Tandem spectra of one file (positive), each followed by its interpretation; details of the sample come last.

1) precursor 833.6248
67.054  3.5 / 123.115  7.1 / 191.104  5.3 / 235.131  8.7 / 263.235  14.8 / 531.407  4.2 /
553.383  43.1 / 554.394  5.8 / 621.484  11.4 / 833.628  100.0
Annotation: Ion formula probably C51H86NaO7+. tR 1059 s.
Ranked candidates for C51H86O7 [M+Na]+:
  CCC=CCC1C(O)CCC1CC(=O)OCC(COC(=O)CCCCCCCC=CCC=CCCCCC)OC(=O)CCCCCCCC=CCC=CCCCCC 0.25
  CCC=CCC1C(O)CCC1CC(=O)OC(COC(=O)CCCCCCCC=CCC=CCCCCC)COC(=O)CCCCCCCC=CCC=CCCCCC 0.09
  other 0.66
Fragment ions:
  833.628 C51H86NaO7+ (precursor)
  553.383 C33H54NaO5+
  191.104 C10H16NaO2+
  67.054 C5H7+

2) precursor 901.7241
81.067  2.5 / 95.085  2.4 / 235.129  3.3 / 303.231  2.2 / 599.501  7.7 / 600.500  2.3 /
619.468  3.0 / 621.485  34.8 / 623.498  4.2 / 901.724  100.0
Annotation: Ion C57H98NaO6+, likely [M+Na]+ of C57H98O6; structure open. tR 1062 s.
Fragment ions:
  901.724 C57H98NaO6+ (precursor)
  303.231 C20H31O2+
  235.129 C12H20NaO3+
  95.085 C7H11+

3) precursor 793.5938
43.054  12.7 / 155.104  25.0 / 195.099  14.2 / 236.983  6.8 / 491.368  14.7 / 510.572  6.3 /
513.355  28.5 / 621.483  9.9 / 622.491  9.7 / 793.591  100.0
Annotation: Ion C48H82NaO7+, likely [M+Na]+ of C48H82O7; structure open. This scan alone may not settle the call. tR 1064 s.
Fragment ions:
  793.591 C48H82NaO7+ (precursor)
  491.368 C28H52NaO5+
  195.099 C9H16NaO3+
  155.104 C7H16NaO2+
  43.054 C3H7+

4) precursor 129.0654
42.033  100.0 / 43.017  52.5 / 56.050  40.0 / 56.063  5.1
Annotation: Ion C5H9N2O2+, likely [M+H]+ of C5H8N2O2; structure open. tR 1064 s.
Fragment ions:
  56.050 C3H6N+ (C2H3NO2 lost)
  43.017 C2H3O+ (C3H6N2O lost)
  42.033 C2H4N+ (C3H5NO2 lost)

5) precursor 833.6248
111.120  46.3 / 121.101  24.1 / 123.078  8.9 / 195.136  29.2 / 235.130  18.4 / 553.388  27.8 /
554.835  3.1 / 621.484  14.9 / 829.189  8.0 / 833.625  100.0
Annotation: Ion formula probably C51H86NaO7+. This scan alone may not settle the call. tR 1066 s.
Ranked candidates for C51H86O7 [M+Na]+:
  CCC=CCC1C(O)CCC1CC(=O)OCC(COC(=O)CCCCCCCC=CCC=CCCCCC)OC(=O)CCCCCCCC=CCC=CCCCCC 0.16
  CCC=CCC1C(O)CCC1CC(=O)OC(COC(=O)CCCCCCCC=CCC=CCCCCC)COC(=O)CCCCCCCC=CCC=CCCCCC 0.06
  other 0.78
Fragment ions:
  833.625 C51H86NaO7+ (precursor)
  235.130 C12H20NaO3+
  195.136 C12H19O2+
  123.078 C6H12NaO+
  121.101 C9H13+

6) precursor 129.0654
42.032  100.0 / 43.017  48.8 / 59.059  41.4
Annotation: Ion formula probably C5H9N2O2+. Much of the strong signal is not assigned to this ion. tR 1070 s.

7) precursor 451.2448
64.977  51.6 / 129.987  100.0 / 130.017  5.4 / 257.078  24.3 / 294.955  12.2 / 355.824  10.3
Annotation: Ion C26H36NaO5+, likely [M+Na]+ of C26H36O5; structure open. tR 1073 s.
Ranked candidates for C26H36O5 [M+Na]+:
  Dicirenone, CC(C)OC(=O)C1CC2=CC(=O)CCC2(C)C2CCC3(C)C(CCC34CCC(=O)O4)C12 0.21
  other 0.79
Fragment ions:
  257.078 C13H14NaO4+ (C13H22O lost)

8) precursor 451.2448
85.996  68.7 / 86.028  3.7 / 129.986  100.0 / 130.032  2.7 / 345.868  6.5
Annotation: Ion formula probably C26H36NaO5+. This scan alone may not settle the call. tR 1074 s.
Ranked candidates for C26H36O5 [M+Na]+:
  Dicirenone, CC(C)OC(=O)C1CC2=CC(=O)CCC2(C)C2CCC3(C)C(CCC34CCC(=O)O4)C12 0.13
  other 0.87

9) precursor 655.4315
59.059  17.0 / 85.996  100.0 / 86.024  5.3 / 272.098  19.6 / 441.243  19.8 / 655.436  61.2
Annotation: Low-mass fragments fit 86.024 C3H4NO2+, 59.059 C2H7N2+. tR 1080 s.

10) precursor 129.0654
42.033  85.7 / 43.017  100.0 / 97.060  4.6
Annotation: Ion formula probably C5H9N2O2+. tR 1082 s.
Fragment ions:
  43.017 C2H3O+ (C3H6N2O lost)
  42.033 C2H4N+ (C3H5NO2 lost)

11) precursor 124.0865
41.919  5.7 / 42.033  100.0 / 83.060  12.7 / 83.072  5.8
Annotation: Likely 3,3'-Iminobispropanenitrile, N#CCCNCCC#N (C6H9N3, [M+H]+). tR 1083 s.
Ranked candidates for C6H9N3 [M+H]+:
  3,3'-Iminobispropanenitrile, N#CCCNCCC#N 0.75
  2,5-dimethylpyrimidin-4-amine, Cc1ncc(C)c(N)n1 0.06
  other 0.19
Fragment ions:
  83.060 C4H7N2+ (C2H3N lost)
  42.033 C2H4N+ (C4H6N2 lost)

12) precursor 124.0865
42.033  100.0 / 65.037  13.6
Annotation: Ion C6H10N3+, likely [M+H]+ of C6H9N3; structure open. tR 1085 s.
Ranked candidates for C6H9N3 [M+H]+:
  2-amino-4,6-dimethylpyrimidine, Cc1cc(C)nc(N)n1 0.28
  benzene-1,3,5-triamine, Nc1cc(N)cc(N)c1 0.06
  benzene-1,2,4-triamine, Nc1ccc(N)c(N)c1 0.06
  other 0.60
Fragment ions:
  42.033 C2H4N+ (C4H6N2 lost)

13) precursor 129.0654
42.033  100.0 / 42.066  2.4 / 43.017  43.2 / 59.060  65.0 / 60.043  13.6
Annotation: Ion formula probably C5H9N2O2+. tR 1086 s.
Ranked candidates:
  CC(=O)NCC(N)C(=O)O as [M+H-H2O]+ 0.09
  N-(2-oxoazetidin-3-yl)acetamide, CC(=O)NC1CNC1=O as [M+H]+ 0.04
  other 0.87
Fragment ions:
  60.043 C2H6NO+ (C3H3NO lost)
  59.060 C2H7N2+ (C3H2O2 lost)
  43.017 C2H3O+ (C3H6N2O lost)
  42.033 C2H4N+ (C3H5NO2 lost)

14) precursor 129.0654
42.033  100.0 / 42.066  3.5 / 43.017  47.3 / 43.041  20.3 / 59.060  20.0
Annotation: Ion formula probably C5H9N2O2+. tR 1086 s.
Ranked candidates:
  CC(=O)NCC(N)C(=O)O as [M+H-H2O]+ 0.09
  N-(2-oxoazetidin-3-yl)acetamide, CC(=O)NC1CNC1=O as [M+H]+ 0.04
  other 0.87
Fragment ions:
  59.060 C2H7N2+ (C3H2O2 lost)
  43.017 C2H3O+ (C3H6N2O lost)
  42.033 C2H4N+ (C3H5NO2 lost)

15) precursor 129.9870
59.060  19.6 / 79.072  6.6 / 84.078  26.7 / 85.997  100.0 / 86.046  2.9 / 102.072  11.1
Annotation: Mass differences fit CO2 to 85.997. tR 1087 s.

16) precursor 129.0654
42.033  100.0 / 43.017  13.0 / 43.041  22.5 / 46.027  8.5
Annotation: Ion formula probably C5H9N2O2+. tR 1088 s.
Ranked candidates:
  CC(=O)NCC(N)C(=O)O as [M+H-H2O]+ 0.09
  N-(2-oxoazetidin-3-yl)acetamide, CC(=O)NC1CNC1=O as [M+H]+ 0.04
  other 0.87
Fragment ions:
  43.017 C2H3O+ (C3H6N2O lost)
  42.033 C2H4N+ (C3H5NO2 lost)

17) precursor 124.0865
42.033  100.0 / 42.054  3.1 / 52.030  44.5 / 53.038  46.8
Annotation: Ion C6H10N3+, likely [M+H]+ of C6H9N3; structure open. tR 1093 s.
Fragment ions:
  53.038 C4H5+ (C2H5N3 lost)
  42.033 C2H4N+ (C4H6N2 lost)

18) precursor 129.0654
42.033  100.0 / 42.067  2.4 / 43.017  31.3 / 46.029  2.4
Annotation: Ion formula probably C5H9N2O2+. tR 1096 s.
Ranked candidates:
  CC(=O)NCC(N)C(=O)O as [M+H-H2O]+ 0.09
  N-(2-oxoazetidin-3-yl)acetamide, CC(=O)NC1CNC1=O as [M+H]+ 0.04
  other 0.87
Fragment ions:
  43.017 C2H3O+ (C3H6N2O lost)
  42.033 C2H4N+ (C3H5NO2 lost)

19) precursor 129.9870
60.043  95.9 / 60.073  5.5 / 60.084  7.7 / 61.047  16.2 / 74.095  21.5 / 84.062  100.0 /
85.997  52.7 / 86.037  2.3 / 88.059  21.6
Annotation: Mass differences fit CO2 to 85.997. tR 1096 s.

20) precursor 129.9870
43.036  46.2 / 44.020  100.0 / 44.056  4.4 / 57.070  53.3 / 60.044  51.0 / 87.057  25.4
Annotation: Unassigned. tR 1096 s.

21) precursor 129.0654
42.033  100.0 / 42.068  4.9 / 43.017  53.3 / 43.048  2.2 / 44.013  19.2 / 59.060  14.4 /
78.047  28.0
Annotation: Ion formula probably C5H9N2O2+. tR 1098 s.
Ranked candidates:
  CC(=O)NCC(N)C(=O)O as [M+H-H2O]+ 0.09
  N-(2-oxoazetidin-3-yl)acetamide, CC(=O)NC1CNC1=O as [M+H]+ 0.04
  other 0.87
Fragment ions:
  59.060 C2H7N2+ (C3H2O2 lost)
  44.013 CH2NO+ (C4H7NO lost)
  43.017 C2H3O+ (C3H6N2O lost)
  42.033 C2H4N+ (C3H5NO2 lost)

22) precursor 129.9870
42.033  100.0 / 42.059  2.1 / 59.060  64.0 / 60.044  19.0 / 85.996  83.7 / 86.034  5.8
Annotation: Mass differences fit CO2 to 85.996. tR 1098 s.

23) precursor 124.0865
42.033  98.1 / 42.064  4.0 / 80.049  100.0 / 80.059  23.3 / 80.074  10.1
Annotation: Ion C6H10N3+, likely [M+H]+ of C6H9N3; structure open. tR 1099 s.
Ranked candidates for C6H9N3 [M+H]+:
  benzene-1,2,4-triamine, Nc1ccc(N)c(N)c1 0.08
  N'-[(E)-3-cyanobut-2-enyl]methanimidamide, CC(C#N)=CCN=CN 0.06
  2,3,3a,7a-tetrahydro-1H-pyrazolo[4,3-b]pyridine, C1=CC2NNCC2N=C1 0.04
  other 0.82
Fragment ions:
  80.049 C5H6N+ (CH4N2 lost)
  42.033 C2H4N+ (C4H6N2 lost)

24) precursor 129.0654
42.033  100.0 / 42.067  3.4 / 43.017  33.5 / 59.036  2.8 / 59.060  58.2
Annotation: Ion formula probably C5H9N2O2+. tR 1100 s.
Ranked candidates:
  CC(=O)NCC(N)C(=O)O as [M+H-H2O]+ 0.09
  N-(2-oxoazetidin-3-yl)acetamide, CC(=O)NC1CNC1=O as [M+H]+ 0.04
  other 0.87
Fragment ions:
  59.060 C2H7N2+ (C3H2O2 lost)
  43.017 C2H3O+ (C3H6N2O lost)
  42.033 C2H4N+ (C3H5NO2 lost)

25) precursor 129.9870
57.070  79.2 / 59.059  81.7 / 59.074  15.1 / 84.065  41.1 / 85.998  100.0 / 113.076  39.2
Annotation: Mass differences fit CO2 to 85.998. tR 1100 s.

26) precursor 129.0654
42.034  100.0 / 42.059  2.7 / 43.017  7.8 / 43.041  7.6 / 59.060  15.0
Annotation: Ion formula probably C5H9N2O2+. tR 1104 s.
Ranked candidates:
  CC(=O)NCC(N)C(=O)O as [M+H-H2O]+ 0.09
  N-(2-oxoazetidin-3-yl)acetamide, CC(=O)NC1CNC1=O as [M+H]+ 0.04
  other 0.87
Fragment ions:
  59.060 C2H7N2+ (C3H2O2 lost)
  42.034 C2H4N+ (C3H5NO2 lost)

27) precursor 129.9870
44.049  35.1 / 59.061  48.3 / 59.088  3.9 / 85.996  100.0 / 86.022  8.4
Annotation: Mass differences fit CO2 to 85.996. tR 1104 s.

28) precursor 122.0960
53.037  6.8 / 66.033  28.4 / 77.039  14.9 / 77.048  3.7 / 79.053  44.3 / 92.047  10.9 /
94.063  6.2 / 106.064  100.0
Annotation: Ion formula C8H12N+; adduct and structure open. This scan alone may not settle the call. tR 1104 s.

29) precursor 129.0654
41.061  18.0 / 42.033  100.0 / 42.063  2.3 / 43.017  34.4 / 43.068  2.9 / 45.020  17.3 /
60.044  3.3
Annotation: Ion formula probably C5H9N2O2+. tR 1108 s.
Ranked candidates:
  CC(=O)NCC(N)C(=O)O as [M+H-H2O]+ 0.09
  N-(2-oxoazetidin-3-yl)acetamide, CC(=O)NC1CNC1=O as [M+H]+ 0.04
  other 0.87
Fragment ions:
  42.033 C2H4N+ (C3H5NO2 lost)

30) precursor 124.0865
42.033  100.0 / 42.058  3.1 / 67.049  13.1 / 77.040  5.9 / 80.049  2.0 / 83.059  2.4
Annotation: Ion C6H10N3+, likely [M+H]+ of C6H9N3; structure open. tR 1108 s.
Ranked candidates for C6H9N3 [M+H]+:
  2,4,6-trimethyl-1,3,5-triazine, Cc1nc(C)nc(C)n1 0.18
  other 0.82
Fragment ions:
  42.033 C2H4N+ (C4H6N2 lost)

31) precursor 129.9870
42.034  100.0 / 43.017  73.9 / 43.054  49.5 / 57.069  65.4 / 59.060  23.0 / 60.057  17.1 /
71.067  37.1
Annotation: No annotation. tR 1110 s.

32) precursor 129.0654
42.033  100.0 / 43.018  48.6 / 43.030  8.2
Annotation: Ion formula probably C5H9N2O2+. tR 1112 s.
Fragment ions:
  43.018 C2H3O+ (C3H6N2O lost)
  42.033 C2H4N+ (C3H5NO2 lost)

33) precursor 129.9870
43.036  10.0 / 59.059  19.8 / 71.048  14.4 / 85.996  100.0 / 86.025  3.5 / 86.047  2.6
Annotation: Mass differences fit CO2 to 85.996. tR 1114 s.

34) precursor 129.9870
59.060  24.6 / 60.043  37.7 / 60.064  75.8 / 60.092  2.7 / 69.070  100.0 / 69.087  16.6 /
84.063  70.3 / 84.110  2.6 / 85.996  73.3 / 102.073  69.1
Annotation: Mass differences fit CO2 to 85.996. tR 1116 s.

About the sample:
Sample origin: Aspergillus section Flavi
MS platform: Agilent Quadrupole Time-of-Flight LC/MS
Extract: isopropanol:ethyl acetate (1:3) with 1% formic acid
Material: agar culture plugs
Medium: Czapek yeast agar (CYA)
Time: 7 days
Dataset: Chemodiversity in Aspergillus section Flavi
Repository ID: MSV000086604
